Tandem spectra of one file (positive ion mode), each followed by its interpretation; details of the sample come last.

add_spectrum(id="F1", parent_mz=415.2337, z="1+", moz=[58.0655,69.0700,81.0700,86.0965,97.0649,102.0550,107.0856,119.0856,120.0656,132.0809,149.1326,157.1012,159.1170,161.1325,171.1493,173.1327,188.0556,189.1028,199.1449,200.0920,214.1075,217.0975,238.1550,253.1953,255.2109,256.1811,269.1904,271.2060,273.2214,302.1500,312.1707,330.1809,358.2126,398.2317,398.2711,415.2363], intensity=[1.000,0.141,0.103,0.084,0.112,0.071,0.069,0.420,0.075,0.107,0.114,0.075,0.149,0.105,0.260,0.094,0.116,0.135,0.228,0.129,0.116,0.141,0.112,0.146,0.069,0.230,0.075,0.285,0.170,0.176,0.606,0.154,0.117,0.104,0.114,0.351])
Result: [M+H]+ of C22H30N4O4; a weak lead is Tentoxin, CC(C)CC1NC(=O)C(C)N(C)C(=O)CNC(=O)C(=Cc2ccccc2)N(C)C1=O or something close to it. Likely class: Carboxylic acids and derivatives. Confidence 0.67. Retention 391 s.
Possible structures for C22H30N4O4 [M+H]+ (probability): Tentoxin, CC(C)CC1NC(=O)C(C)N(C)C(=O)CNC(=O)C(=Cc2ccccc2)N(C)C1=O 67% | CC(C)CC1NC(=O)C(=Cc2ccccc2)N(C)C(=O)CNC(=O)C(C)N(C)C1=O 3% | something else 30%
Peak formulas, by exact mass: 415.2363 C22H31N4O4+ (precursor) | 398.2317 C22H30N4O3+• | 358.2126 C20H28N3O3+ | 330.1809 C18H24N3O3+ | 312.1707 C18H22N3O2+ | 302.1500 C16H20N3O3+ | 273.2214 C19H29O+ | 271.2060 C19H27O+ | 269.1904 C19H25O+ | 256.1811 C16H22N3+ | 255.2109 C19H27+ | 253.1953 C19H25+ | 238.1550 C12H20N3O2+ | 217.0975 C12H13N2O2+ | 214.1075 C10H16NO4+ | 200.0920 C9H14NO4+ | 199.1449 C10H19N2O2+ | 189.1028 C11H13N2O+ | 173.1327 C13H17+ | 171.1493 C9H19N2O+ | 161.1325 C12H17+ | 159.1170 C12H15+ | 157.1012 C12H13+ | 149.1326 C11H17+ | 132.0809 C9H10N+ | 120.0656 C4H10NO3+ | 119.0856 C9H11+ | 107.0856 C8H11+ | 102.0550 C4H8NO2+ | 97.0649 C6H9O+ | 86.0965 C5H12N+ | 81.0700 C6H9+ | 69.0700 C5H9+ | 58.0655 C3H8N+

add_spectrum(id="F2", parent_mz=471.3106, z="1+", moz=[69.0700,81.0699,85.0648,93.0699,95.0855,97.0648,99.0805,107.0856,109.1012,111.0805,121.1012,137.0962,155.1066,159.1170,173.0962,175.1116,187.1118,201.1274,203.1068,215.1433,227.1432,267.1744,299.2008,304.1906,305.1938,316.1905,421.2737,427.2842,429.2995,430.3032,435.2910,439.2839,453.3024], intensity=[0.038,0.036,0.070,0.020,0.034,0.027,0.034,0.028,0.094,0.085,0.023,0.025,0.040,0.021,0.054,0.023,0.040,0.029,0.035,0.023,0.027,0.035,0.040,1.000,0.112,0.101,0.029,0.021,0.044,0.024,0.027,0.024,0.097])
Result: Composition C29H43O5+; not identified further. This scan alone may not settle the call. Much of the strong signal is not assigned to this ion. Retention 395 s.

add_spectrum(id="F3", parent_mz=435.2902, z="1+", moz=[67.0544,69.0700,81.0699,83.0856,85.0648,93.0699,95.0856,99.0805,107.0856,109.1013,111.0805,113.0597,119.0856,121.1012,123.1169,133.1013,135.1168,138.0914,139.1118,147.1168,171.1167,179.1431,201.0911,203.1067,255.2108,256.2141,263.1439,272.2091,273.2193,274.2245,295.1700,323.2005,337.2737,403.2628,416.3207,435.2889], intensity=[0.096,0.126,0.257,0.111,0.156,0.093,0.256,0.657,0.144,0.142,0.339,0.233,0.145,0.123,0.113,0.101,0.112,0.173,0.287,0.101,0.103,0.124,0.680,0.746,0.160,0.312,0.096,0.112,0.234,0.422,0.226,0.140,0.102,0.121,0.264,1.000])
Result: Tentative composition C29H39O3+. Another ion of the same compound would help confirm this. Confidence 0.76. Retention 399 s.
Peak formulas, by exact mass: 435.2889 C29H39O3+ (precursor) | 403.2628 C28H35O2+ | 323.2005 C22H27O2+ | 295.1700 C20H23O2+ | 263.1439 C19H19O+ | 255.2108 C19H27+ | 203.1067 C13H15O2+ | 201.0911 C13H13O2+ | 179.1431 C12H19O+ | 171.1167 C13H15+ | 147.1168 C11H15+ | 139.1118 C9H15O+ | 135.1168 C10H15+ | 133.1013 C10H13+ | 123.1169 C9H15+ | 121.1012 C9H13+ | 119.0856 C9H11+ | 113.0597 C6H9O2+ | 111.0805 C7H11O+ | 109.1013 C8H13+ | 107.0856 C8H11+ | 99.0805 C6H11O+ | 95.0856 C7H11+ | 93.0699 C7H9+ | 85.0648 C5H9O+ | 83.0856 C6H11+ | 81.0699 C6H9+ | 69.0700 C5H9+ | 67.0544 C5H7+

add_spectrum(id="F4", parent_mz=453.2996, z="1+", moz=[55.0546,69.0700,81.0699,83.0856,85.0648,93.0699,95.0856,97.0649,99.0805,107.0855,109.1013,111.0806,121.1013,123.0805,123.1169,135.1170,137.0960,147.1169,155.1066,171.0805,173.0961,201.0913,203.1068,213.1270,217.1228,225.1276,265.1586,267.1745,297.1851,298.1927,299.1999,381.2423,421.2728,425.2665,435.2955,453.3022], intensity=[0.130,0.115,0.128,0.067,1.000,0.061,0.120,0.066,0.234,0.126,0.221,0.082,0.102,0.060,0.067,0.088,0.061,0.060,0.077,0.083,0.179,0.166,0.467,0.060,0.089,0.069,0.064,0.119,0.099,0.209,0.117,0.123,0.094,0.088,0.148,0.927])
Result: Tentative composition C29H41O4+. Confidence 0.59. Retention 395 s.
Peak formulas, by exact mass: 453.3022 C29H41O4+ (precursor) | 421.2728 C28H37O3+ | 381.2423 C25H33O3+ | 299.1999 C20H27O2+ | 298.1927 C20H26O2+• | 297.1851 C20H25O2+ | 267.1745 C19H23O+ | 265.1586 C19H21O+ | 225.1276 C16H17O+ | 217.1228 C14H17O2+ | 213.1270 C15H17O+ | 203.1068 C13H15O2+ | 201.0913 C13H13O2+ | 173.0961 C12H13O+ | 171.0805 C12H11O+ | 155.1066 C9H15O2+ | 147.1169 C11H15+ | 137.0960 C9H13O+ | 135.1170 C10H15+ | 123.1169 C9H15+ | 123.0805 C8H11O+ | 121.1013 C9H13+ | 111.0806 C7H11O+ | 109.1013 C8H13+ | 107.0855 C8H11+ | 99.0805 C6H11O+ | 97.0649 C6H9O+ | 95.0856 C7H11+ | 93.0699 C7H9+ | 85.0648 C5H9O+ | 83.0856 C6H11+ | 81.0699 C6H9+ | 69.0700 C5H9+ | 55.0546 C4H7+

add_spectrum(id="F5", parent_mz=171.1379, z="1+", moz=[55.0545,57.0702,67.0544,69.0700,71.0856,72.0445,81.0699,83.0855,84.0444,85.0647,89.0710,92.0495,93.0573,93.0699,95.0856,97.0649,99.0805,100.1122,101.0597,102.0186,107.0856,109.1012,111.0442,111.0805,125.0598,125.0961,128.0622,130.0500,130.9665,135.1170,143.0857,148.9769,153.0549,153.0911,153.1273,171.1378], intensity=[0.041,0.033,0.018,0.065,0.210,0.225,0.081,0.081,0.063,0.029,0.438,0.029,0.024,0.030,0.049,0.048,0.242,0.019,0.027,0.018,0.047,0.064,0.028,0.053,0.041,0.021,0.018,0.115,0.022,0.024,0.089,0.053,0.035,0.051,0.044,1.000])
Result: C10H19O2+; most likely C10H18O2 as [M+H]+. No structure assigned. Retention 399 s.

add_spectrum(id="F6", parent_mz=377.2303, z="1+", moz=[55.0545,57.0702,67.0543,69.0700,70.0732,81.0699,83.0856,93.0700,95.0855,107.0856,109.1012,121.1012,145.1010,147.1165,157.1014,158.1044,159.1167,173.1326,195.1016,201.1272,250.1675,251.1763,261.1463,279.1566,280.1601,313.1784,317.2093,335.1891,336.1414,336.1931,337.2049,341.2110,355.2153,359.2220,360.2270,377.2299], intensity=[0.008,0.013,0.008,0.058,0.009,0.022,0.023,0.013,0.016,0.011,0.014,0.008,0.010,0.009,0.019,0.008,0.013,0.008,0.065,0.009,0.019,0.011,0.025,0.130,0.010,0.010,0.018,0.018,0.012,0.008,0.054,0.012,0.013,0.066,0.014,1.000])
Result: C20H34NaO5+; most likely C20H34O5 as [M+Na]+. No structure assigned. This scan alone may not settle the call. Confidence 0.71. Retention 396 s.
Peak formulas, by exact mass: 377.2299 C20H34NaO5+ (precursor) | 317.2093 C18H30NaO3+ | 279.1566 C14H24NaO4+ | 261.1463 C14H22NaO3+ | 201.1272 C14H17O+ | 195.1016 C11H15O3+ | 173.1326 C13H17+ | 159.1167 C12H15+ | 157.1014 C12H13+ | 147.1165 C11H15+ | 145.1010 C11H13+ | 121.1012 C9H13+ | 109.1012 C8H13+ | 107.0856 C8H11+ | 95.0855 C7H11+ | 93.0700 C7H9+ | 83.0856 C6H11+ | 81.0699 C6H9+ | 69.0700 C5H9+ | 67.0543 C5H7+ | 57.0702 C4H9+ | 55.0545 C4H7+

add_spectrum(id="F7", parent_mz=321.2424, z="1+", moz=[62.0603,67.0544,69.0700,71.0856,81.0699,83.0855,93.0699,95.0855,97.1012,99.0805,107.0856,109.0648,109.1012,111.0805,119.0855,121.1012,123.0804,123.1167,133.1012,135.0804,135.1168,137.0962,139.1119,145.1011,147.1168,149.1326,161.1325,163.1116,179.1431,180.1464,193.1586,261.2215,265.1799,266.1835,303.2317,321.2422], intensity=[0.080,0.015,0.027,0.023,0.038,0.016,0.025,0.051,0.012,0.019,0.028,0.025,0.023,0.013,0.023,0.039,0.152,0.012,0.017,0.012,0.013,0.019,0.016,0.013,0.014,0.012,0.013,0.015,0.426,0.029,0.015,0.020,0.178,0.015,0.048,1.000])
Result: Tentatively the lipid FA 20:4;O (C20H32O3, [M+H]+). Confidence 0.53. Retention 394 s.
Peak formulas, by exact mass: 321.2422 C20H33O3+ (precursor) | 303.2317 C20H31O2+ | 265.1799 C16H25O3+ | 261.2215 C18H29O+ | 179.1431 C12H19O+ | 137.0962 C9H13O+ | 123.0804 C8H11O+ | 121.1012 C9H13+ | 119.0855 C9H11+ | 109.1012 C8H13+ | 109.0648 C7H9O+ | 107.0856 C8H11+ | 99.0805 C6H11O+ | 95.0855 C7H11+ | 93.0699 C7H9+ | 81.0699 C6H9+ | 71.0856 C5H11+ | 69.0700 C5H9+

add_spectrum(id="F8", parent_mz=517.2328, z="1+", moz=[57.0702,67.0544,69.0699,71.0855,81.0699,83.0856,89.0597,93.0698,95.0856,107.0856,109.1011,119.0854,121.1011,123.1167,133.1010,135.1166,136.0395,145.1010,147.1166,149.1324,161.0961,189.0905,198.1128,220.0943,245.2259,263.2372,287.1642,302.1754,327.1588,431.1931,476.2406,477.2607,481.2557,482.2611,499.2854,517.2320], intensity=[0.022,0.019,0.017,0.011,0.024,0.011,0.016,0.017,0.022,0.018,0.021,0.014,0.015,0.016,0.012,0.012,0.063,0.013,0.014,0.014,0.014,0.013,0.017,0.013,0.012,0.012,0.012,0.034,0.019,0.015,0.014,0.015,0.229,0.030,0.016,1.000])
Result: C27H39ClNaO6+; most likely C27H39ClO6 as [M+Na]+. No structure assigned. This scan alone may not settle the call. Confidence 0.81. Retention 399 s.
Peak formulas, by exact mass: 517.2320 C27H39ClNaO6+ (precursor) | 481.2557 C27H38NaO6+ | 327.1588 C20H23O4+ | 287.1642 C18H23O3+ | 263.2372 C18H31O+ | 245.2259 C18H29+ | 189.0905 C12H13O2+ | 161.0961 C11H13O+ | 149.1324 C11H17+ | 147.1166 C11H15+ | 145.1010 C11H13+ | 135.1166 C10H15+ | 133.1010 C10H13+ | 123.1167 C9H15+ | 121.1011 C9H13+ | 119.0854 C9H11+ | 109.1011 C8H13+ | 107.0856 C8H11+ | 95.0856 C7H11+ | 93.0698 C7H9+ | 83.0856 C6H11+ | 81.0699 C6H9+ | 71.0855 C5H11+ | 69.0699 C5H9+ | 67.0544 C5H7+ | 57.0702 C4H9+

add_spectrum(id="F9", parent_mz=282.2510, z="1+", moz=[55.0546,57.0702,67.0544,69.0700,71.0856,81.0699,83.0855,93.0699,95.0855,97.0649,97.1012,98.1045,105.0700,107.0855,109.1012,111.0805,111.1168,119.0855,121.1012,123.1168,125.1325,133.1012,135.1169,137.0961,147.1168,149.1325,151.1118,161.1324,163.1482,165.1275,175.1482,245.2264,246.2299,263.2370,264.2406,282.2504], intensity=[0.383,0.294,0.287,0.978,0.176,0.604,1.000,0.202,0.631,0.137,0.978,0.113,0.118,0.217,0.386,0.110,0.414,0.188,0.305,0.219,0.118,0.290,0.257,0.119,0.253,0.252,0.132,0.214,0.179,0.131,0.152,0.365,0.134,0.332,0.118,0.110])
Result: Composition C18H33O2+; not identified further. The selected precursor is its M+1 isotope peak. Confidence 0.97. Retention 398 s.

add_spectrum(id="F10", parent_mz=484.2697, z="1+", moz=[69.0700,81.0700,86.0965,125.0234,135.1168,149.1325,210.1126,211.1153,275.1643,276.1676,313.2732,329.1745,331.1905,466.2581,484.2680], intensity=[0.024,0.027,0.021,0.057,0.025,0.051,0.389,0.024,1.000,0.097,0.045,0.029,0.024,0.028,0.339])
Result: Tentative composition C28H38NO6+. Confidence 0.83. Retention 400 s.
Peak formulas, by exact mass: 484.2680 C28H38NO6+ (precursor) | 275.1643 C17H23O3+ | 210.1126 C11H16NO3+ | 149.1325 C11H17+ | 125.0234 C6H5O3+

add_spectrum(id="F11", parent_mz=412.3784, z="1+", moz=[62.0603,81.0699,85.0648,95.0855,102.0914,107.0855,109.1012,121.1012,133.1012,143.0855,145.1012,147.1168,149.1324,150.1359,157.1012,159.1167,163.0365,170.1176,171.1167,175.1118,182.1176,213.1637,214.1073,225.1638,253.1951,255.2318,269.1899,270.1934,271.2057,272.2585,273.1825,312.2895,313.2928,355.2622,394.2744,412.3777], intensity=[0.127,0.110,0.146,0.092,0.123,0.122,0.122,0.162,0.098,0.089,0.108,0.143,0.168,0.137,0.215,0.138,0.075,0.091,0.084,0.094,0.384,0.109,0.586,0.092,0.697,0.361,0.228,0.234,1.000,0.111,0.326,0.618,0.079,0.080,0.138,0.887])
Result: Composition C25H50NO3+; not identified further. This scan alone may not settle the call. Retention 398 s.

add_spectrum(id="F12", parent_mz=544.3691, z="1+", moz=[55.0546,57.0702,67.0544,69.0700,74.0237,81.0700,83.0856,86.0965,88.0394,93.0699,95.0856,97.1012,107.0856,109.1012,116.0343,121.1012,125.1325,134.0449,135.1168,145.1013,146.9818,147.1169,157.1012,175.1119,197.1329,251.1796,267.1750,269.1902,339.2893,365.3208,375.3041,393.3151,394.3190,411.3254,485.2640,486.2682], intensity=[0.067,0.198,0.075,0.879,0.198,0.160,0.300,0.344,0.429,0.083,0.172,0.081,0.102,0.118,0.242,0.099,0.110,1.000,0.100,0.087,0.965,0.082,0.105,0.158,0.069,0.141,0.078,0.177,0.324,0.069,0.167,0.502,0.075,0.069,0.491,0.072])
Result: Tentative composition C25H54NO11+. The call may need more than this one scan. Confidence 0.70. Retention 392 s.
Peak formulas, by exact mass: 269.1902 C19H25O+ | 267.1750 C19H23O+ | 251.1796 C19H23+ | 197.1329 C15H17+ | 175.1119 C12H15O+ | 157.1012 C12H13+ | 147.1169 C11H15+ | 145.1013 C11H13+ | 135.1168 C10H15+ | 125.1325 C9H17+ | 121.1012 C9H13+ | 109.1012 C8H13+ | 107.0856 C8H11+ | 97.1012 C7H13+ | 95.0856 C7H11+ | 93.0699 C7H9+ | 83.0856 C6H11+ | 81.0700 C6H9+ | 69.0700 C5H9+ | 67.0544 C5H7+ | 57.0702 C4H9+ | 55.0546 C4H7+

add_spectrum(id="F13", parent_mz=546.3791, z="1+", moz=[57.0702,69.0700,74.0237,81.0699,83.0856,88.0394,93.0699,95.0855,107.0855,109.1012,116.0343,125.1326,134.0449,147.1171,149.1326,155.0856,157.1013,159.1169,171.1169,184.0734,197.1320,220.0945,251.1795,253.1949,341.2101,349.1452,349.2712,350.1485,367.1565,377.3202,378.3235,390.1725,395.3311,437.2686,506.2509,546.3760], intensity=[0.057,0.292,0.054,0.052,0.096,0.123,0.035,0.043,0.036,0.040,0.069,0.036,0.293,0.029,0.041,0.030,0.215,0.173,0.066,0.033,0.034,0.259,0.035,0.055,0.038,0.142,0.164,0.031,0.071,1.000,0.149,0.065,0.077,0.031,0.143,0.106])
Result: Tentative composition C32H52NO6+. Another ion of the same compound would help confirm this. Confidence 0.73. Retention 400 s.
Peak formulas, by exact mass: 546.3760 C32H52NO6+ (precursor) | 395.3311 C28H43O+ | 377.3202 C28H41+ | 253.1949 C19H25+ | 171.1169 C13H15+ | 159.1169 C12H15+ | 157.1013 C12H13+ | 149.1326 C11H17+ | 134.0449 C4H8NO4+ | 116.0343 C4H6NO3+ | 109.1012 C8H13+ | 95.0855 C7H11+ | 88.0394 C3H6NO2+ | 83.0856 C6H11+ | 81.0699 C6H9+ | 74.0237 C2H4NO2+ | 69.0700 C5H9+ | 57.0702 C4H9+

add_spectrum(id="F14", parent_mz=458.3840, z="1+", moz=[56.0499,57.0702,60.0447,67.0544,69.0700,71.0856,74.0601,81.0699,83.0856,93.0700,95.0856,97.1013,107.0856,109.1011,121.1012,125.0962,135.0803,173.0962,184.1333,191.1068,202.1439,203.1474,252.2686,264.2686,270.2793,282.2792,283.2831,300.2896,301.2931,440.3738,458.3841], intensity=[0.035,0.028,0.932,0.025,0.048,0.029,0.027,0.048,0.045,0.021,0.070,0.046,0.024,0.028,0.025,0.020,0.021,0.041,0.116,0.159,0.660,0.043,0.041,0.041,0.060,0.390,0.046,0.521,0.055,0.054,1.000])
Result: Tentatively the lipid Cer 26:0;O5 (C26H53NO6, [M+H-H2O]+). Confidence 0.56. Retention 392 s.
Peak formulas, by exact mass: 458.3841 C26H52NO5+ (precursor) | 440.3738 C26H50NO4+ | 300.2896 C18H38NO2+ | 282.2792 C18H36NO+ | 270.2793 C17H36NO+ | 264.2686 C18H34N+ | 252.2686 C17H34N+ | 202.1439 C10H20NO3+ | 191.1068 C12H15O2+ | 184.1333 C10H18NO2+ | 173.0962 C12H13O+ | 97.1013 C7H13+ | 95.0856 C7H11+ | 83.0856 C6H11+ | 81.0699 C6H9+ | 69.0700 C5H9+ | 60.0447 C2H6NO+

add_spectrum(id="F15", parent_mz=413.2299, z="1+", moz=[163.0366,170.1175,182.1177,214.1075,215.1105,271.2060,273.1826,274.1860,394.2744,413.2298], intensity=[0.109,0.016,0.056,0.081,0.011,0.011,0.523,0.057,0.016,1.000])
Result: [M+Na]+ of C23H34O5; a weak lead is Tricycloalternarene D, CC(=O)COC(C)CCCC(C)C1=CCC2(C)OC3=C(CC12)C(=O)C(O)CC3 or something close to it. Confidence 0.51. Retention 393 s.
Possible structures for C23H34O5 [M+Na]+ (probability): Tricycloalternarene D, CC(=O)COC(C)CCCC(C)C1=CCC2(C)OC3=C(CC12)C(=O)C(O)CC3 42% | CC(=O)OCC(C)CCCC(C)C1=CCC2(C)OC3=C(CC12)C(=O)C(O)CC3 10% | something else 48%
Peak formulas, by exact mass: 413.2298 C23H34NaO5+ (precursor) | 273.1826 C16H26NaO2+ | 163.0366 C7H8NaO3+

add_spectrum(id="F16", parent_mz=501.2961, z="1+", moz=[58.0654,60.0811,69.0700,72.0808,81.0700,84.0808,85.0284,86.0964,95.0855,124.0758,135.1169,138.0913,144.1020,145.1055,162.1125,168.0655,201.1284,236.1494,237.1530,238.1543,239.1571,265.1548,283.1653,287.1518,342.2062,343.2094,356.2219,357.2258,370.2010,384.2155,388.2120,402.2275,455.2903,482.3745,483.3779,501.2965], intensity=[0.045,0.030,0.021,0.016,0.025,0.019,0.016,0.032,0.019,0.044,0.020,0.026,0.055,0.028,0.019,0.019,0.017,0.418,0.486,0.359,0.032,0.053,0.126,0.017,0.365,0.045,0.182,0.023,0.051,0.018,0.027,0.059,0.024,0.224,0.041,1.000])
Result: Tentative composition C28H41N2O6+. Confidence 0.79. Retention 391 s.
Peak formulas, by exact mass: 501.2965 C28H41N2O6+ (precursor) | 455.2903 C27H39N2O4+ | 402.2275 C23H32NO5+ | 388.2120 C22H30NO5+ | 370.2010 C22H28NO4+ | 356.2219 C22H30NO3+ | 342.2062 C21H28NO3+ | 283.1653 C14H23N2O4+ | 265.1548 C14H21N2O3+ | 236.1494 C10H22NO5+ | 144.1020 C7H14NO2+ | 138.0913 C8H12NO+ | 135.1169 C10H15+ | 124.0758 C7H10NO+ | 86.0964 C5H12N+ | 81.0700 C6H9+ | 69.0700 C5H9+ | 60.0811 C3H10N+ | 58.0654 C3H8N+

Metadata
Species: Alternaria
MS platform: Q Exactive
Preparation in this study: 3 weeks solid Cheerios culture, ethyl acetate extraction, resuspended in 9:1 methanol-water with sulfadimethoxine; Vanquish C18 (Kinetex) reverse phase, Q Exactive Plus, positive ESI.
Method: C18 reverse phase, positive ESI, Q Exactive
Material: fungal culture extract
Time: 3 weeks
Extract: ethyl acetate
Project: Chemical and Genetic Fungal Diversity
